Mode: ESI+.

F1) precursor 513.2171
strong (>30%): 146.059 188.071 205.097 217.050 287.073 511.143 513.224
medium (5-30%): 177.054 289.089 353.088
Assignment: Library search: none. No formula scored well. Retention time: 1.3 min.

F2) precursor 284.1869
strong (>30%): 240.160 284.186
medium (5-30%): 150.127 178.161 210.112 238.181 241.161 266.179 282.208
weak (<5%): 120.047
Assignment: Tentative composition C15H26NO4+. Confidence 0.68. Retention time: 2.0 min.
Assigned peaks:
- 150.127 C10H16N+
- 210.112 C11H16NO3+ (loss of C4H10O)
- 240.160 C13H22NO3+ (loss of C2H4O)
- 284.186 C15H26NO4+ precursor
Chance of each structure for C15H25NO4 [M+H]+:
- Amabiline, CC(C)C(O)(C(=O)OCC1=CCN2CCCC12)C(C)O, p=0.25
- C=COCCCNC(=O)CC1(CC(=O)O)CCCCC1, p=0.03
- something else, p=0.72

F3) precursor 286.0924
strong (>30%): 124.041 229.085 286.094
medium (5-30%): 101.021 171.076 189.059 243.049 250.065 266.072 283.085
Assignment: Tentative composition C12H16NO7+. This scan alone may not settle the call. Retention time: 0.7 min.

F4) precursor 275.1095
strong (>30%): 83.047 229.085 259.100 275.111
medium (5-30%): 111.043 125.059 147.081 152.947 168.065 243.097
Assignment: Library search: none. No formula scored well. Retention time: 0.7 min.

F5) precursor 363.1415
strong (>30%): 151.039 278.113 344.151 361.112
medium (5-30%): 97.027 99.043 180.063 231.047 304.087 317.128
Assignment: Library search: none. No formula scored well. Retention time: 1.2 min.

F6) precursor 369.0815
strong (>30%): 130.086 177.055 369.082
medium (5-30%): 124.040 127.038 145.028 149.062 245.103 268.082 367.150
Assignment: Tentative composition C16H17O10+. Confidence 0.51. Retention time: 1.5 min.
Assigned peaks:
- 127.038 C6H7O3+
- 145.028 C9H5O2+
- 177.055 C10H9O3+
- 369.082 C16H17O10+ precursor

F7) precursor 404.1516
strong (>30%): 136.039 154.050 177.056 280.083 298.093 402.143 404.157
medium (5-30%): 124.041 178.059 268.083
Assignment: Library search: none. No formula scored well. By mass alone: 154.050 C7H8NO3+. Retention time: 1.2 min.

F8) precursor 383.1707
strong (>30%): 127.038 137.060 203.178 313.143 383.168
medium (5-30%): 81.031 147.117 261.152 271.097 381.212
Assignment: Tentative composition C19H27O8+. This scan alone may not settle the call. Retention time: 2.6 min.

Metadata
Sample origin: Citrus sinensis
Acquired on: maXis 4G
Preparation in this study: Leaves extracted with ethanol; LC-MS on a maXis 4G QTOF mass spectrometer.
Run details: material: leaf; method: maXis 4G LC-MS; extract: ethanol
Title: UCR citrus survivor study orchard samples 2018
